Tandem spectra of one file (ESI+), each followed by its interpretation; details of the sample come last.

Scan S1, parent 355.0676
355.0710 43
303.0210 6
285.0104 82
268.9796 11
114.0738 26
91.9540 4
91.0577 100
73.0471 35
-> Reads as siloxane background ion. Observed at 186 s. CE 27.5.

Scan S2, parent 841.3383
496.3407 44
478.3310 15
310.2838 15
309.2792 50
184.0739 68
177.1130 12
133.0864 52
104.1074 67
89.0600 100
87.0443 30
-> No confident formula. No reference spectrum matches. The spectrum may be mixed. Observed at 188 s. CE 27.5.

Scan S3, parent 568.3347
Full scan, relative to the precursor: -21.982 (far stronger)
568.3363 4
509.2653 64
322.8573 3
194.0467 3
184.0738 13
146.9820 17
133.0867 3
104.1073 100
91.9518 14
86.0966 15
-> Likely formula C28H52NO7P ([M+Na]+, ion C28H52NNaO7P+). Class: Glycerophospholipids. Observed at 191 s. CE 27.5.
Peak formulas, by exact mass: 86.0966 C5H12N+; 104.1073 C5H14NO+; 146.9820 C2H5NaO4P+; 509.2653 C25H43NaO7P+ (loss of C3H9N); 568.3363 precursor

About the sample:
Mass spectrometer: Thermo Q Exactive Orbitrap
Run type: pooled QC
Sample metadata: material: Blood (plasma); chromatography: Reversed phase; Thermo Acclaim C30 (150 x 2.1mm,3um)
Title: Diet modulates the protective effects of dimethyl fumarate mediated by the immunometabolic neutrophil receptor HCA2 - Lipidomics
